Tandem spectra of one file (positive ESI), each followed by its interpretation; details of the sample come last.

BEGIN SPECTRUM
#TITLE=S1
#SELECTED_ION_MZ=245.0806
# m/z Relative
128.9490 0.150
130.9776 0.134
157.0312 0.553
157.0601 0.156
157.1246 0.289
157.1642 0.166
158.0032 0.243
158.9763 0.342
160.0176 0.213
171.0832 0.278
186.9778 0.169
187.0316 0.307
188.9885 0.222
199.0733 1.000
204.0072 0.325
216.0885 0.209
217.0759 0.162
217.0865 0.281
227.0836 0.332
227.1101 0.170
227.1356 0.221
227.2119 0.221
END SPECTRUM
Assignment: Best ion formula, uncertain: C14H13O4+. Retention time: 966 s.

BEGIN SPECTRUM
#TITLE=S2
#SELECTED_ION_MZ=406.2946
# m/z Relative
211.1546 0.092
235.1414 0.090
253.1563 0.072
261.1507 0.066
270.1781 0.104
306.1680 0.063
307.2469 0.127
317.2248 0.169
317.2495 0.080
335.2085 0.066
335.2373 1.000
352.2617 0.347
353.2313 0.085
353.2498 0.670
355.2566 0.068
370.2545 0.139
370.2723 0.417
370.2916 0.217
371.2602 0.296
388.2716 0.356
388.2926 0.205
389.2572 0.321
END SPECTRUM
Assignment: Precursor loses H2O + NH3 to 371.2602, 2 H2O to 370.2723, 3 H2O to 352.2617. Tentative formulas, best first: C24H40NO4+ (56% of fragment height). If C24H40NO4+: assigned ions: 371.2602 C24H35O3+, 370.2723 C24H36NO2+, 353.2498 C24H33O2+, 352.2617 C24H34NO+, 335.2373 C24H31O+, 317.2495 C21H33O2+, 317.2248 C24H29+, 306.1680 C17H24NO4+, 261.1507 C16H21O3+. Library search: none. Retention time: 966 s.

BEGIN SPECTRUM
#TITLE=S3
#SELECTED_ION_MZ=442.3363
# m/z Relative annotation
59.0516 0.280
117.0913 0.674 C6H13O2+
123.1179 0.044 C9H15+
175.1303 0.483
175.1533 0.035
193.1445 0.037
233.1772 0.496
251.1771 0.141
291.2074 0.228
309.2165 0.063
316.1560 0.119
316.1763 0.047
324.2137 0.048
335.1982 0.049
355.2535 0.067
371.2477 0.051
424.1917 0.037
424.2324 0.037
424.2847 0.037
425.3099 1.000 C21H45O8+ loss of NH3
425.3512 0.037
430.2338 0.074
END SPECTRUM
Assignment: Ion formula C21H48NO8+; adduct and structure open. This scan alone may not settle the call. Retention time: 971 s.

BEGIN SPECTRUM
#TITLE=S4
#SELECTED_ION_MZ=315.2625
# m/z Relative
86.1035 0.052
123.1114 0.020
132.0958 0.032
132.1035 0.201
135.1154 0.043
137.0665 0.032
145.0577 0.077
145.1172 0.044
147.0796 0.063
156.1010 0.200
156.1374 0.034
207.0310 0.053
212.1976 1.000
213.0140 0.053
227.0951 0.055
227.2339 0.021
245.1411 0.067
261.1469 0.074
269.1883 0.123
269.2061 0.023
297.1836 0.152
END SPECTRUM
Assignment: Best ion formula, uncertain: C17H35N2O3+. This scan alone may not settle the call. Retention time: 966 s.

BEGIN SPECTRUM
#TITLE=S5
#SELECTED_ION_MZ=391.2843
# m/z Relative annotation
319.2377 0.091
337.2509 0.232 C24H33O+ loss of 3 H2O
355.2621 1.000 C24H35O2+ loss of 2 H2O
373.2703 0.242
391.2858 0.027 precursor
END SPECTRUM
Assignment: [M+H-H2O]+ of C24H40O5; probably cholic acid, CC(CCC(=O)O)C1CCC2C3C(O)CC4CC(O)CCC4(C)C3CC(O)C12C or a near isomer. Likely class: Steroids and steroid derivatives. Retention time: 970 s.
Candidates, with the chance of each: 30% 7alpha-hydroxy-3-oxo-5beta-cholan-24-oate, CC(CCC(=O)O)C1CCC2C3C(O)CC4CC(=O)CCC4(C)C3CCC12C as [M+H]+; 10% 12alpha-hydroxy-3-oxo-5beta-cholan-24-oate, CC(CCC(=O)O)C1CCC2C3CCC4CC(=O)CCC4(C)C3CC(O)C12C as [M+H]+; 8% cholic acid, CC(CCC(=O)O)C1CCC2C3C(O)CC4CC(O)CCC4(C)C3CC(O)C12C as [M+H-H2O]+; 5% 1alpha-Hydroxy-3-oxo-5beta-cholan-24-oic Acid, CC(CCC(=O)O)C1CCC2C3CCC4CC(=O)CC(O)C4(C)C3CCC12C as [M+H]+; 4% 6a,12a-Dihydroxylithocholic acid, CC(CCC(=O)O)C1CCC2C3CC(O)C4CC(O)CCC4(C)C3CC(O)C12C as [M+H-H2O]+; 43% something else

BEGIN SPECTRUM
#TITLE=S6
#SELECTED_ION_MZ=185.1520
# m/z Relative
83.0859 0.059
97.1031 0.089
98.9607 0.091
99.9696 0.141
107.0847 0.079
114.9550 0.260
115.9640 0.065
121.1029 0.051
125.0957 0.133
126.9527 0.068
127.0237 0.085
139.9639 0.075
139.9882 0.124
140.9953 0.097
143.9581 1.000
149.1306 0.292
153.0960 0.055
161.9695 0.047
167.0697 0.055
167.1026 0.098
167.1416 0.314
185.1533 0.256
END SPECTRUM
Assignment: Ion formula C11H21O2+; adduct and structure open. This scan alone may not settle the call. Retention time: 966 s.

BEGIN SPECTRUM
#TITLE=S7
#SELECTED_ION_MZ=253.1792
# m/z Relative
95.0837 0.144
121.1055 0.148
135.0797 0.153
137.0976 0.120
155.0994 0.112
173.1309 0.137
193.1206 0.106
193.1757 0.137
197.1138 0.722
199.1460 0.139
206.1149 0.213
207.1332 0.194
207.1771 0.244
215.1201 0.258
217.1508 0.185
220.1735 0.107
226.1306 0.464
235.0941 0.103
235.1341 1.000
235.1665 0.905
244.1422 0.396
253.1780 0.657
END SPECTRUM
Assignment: Ion formula C15H25O3+; adduct and structure open. Retention time: 969 s.

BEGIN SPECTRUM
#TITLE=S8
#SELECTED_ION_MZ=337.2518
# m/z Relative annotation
133.1063 0.023
141.0899 0.025
143.0939 0.017
147.1190 0.017
173.1260 0.014
178.1309 0.014
185.1280 0.013
197.1190 0.020
202.1097 0.015
209.1315 0.087 C16H17+
227.1366 0.040
227.1487 0.021
237.1679 0.044
241.1596 0.025 C17H21O+ loss of C7H12
251.1777 0.021 C19H23+ loss of C5H10O
255.1780 0.020
277.1994 0.015
293.2312 0.014
301.2148 0.043
319.2440 0.236 C24H31+ loss of H2O
322.1605 0.013
337.2497 1.000 precursor
END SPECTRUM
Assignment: Best ion formula, uncertain: C24H33O+. Retention time: 970 s.

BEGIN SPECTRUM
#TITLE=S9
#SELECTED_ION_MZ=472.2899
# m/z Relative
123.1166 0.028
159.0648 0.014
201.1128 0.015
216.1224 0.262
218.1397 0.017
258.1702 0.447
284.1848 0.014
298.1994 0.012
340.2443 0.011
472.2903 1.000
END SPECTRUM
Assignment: Tentative formulas, best first: C24H42NO8+ (92% of fragment height). If C24H42NO8+: peaks explained: 258.1702 C13H24NO4+, 216.1224 C10H18NO4+, 123.1166 C9H15+. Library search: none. Retention time: 972 s.

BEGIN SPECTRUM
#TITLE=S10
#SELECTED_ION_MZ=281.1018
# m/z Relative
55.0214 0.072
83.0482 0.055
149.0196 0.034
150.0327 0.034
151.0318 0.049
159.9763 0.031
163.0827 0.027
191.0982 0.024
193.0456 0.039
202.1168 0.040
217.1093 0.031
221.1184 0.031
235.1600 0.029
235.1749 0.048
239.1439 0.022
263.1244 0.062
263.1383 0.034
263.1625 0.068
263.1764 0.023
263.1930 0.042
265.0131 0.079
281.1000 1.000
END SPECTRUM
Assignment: Ion formula C14H17O6+; adduct and structure open. Another ion of the same compound would help confirm this. Retention time: 967 s.

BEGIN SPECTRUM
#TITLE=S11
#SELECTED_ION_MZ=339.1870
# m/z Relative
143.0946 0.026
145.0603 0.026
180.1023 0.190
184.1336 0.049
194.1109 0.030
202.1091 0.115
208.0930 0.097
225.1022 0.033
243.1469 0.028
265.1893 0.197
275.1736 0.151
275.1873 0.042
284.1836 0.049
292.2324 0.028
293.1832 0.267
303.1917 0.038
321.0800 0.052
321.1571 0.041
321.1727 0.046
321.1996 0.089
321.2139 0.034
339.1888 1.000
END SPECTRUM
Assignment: Precursor loses CH2O2 to 293.1832, CH2O2 + H2O to 275.1736, C2H2O3 to 265.1893. Small ions: 145.0603 C5H9N2O3+. Tentative formulas, best first: C12H27N4O7+ (61% of fragment height); C15H28N2NaO5+ (72% of fragment height). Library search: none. Retention time: 966 s.

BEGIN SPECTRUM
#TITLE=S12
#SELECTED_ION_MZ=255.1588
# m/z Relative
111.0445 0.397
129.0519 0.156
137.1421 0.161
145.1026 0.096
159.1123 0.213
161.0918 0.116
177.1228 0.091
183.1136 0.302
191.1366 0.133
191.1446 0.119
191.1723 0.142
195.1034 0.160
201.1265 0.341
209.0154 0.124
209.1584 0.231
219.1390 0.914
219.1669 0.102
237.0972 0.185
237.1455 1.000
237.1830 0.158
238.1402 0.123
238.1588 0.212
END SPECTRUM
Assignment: Likely formula C14H22O4 ([M+H]+, ion C14H23O4+). Retention time: 967 s.

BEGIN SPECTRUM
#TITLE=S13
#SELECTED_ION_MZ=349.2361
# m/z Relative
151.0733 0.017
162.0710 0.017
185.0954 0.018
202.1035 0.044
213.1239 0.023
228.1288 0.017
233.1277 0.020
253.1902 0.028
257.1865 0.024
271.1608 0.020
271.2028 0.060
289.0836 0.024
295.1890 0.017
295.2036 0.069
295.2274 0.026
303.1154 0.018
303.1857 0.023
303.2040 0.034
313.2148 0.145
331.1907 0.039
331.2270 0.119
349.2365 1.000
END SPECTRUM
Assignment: Likely formula C21H32O4 ([M+H]+, ion C21H33O4+). Retention time: 972 s.

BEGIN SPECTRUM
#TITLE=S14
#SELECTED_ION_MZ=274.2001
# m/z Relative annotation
57.0739 0.027
100.0388 0.110 C4H6NO2+
115.0383 0.378 C5H7O3+
132.0658 0.611 C5H10NO3+
147.0764 0.042
200.1213 0.118
202.1158 0.024
221.1494 0.026
228.1506 0.026
233.0858 0.039
238.2001 0.026
239.1853 0.027
242.1746 0.142 C13H24NO3+ loss of CH4O
256.1346 0.055
256.1908 1.000 C14H26NO3+ loss of H2O
259.7987 0.055
274.2008 0.922 precursor
END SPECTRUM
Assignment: Best ion formula, uncertain: C14H28NO4+. Retention time: 971 s.

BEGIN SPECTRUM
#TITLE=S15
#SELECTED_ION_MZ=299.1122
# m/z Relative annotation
83.0508 0.069
125.0585 0.055 C7H9O2+
227.0907 1.000 C11H15O5+ loss of C3H4O2
242.2081 0.051
281.0780 0.032
281.1002 0.194 C14H17O6+ loss of H2O
283.0331 0.023
283.0501 0.123
END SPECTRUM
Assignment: [M+H]+ of C14H18O7; best candidate, uncertain: pentaerythritol triacetate, C=CC(=O)OCC(CO)(COC(=O)C=C)COC(=O)C=C. Retention time: 967 s.
Candidates for C14H18O7 [M+H]+, with the chance of each: 54% pentaerythritol triacetate, C=CC(=O)OCC(CO)(COC(=O)C=C)COC(=O)C=C; 7% C=CC(=O)OCC(CCO)(COC(=O)C=C)OC(=O)C=C; 7% C=CC(=O)OCC(CO)C(COC(=O)C=C)OC(=O)C=C; 5% [5-hydroxy-2,3-di(prop-2-enoyloxy)pentyl] prop-2-enoate, C=CC(=O)OCC(OC(=O)C=C)C(CCO)OC(=O)C=C; 27% something else

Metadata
Instrument: TripleTOF 5600
Run type: pooled QC
Method: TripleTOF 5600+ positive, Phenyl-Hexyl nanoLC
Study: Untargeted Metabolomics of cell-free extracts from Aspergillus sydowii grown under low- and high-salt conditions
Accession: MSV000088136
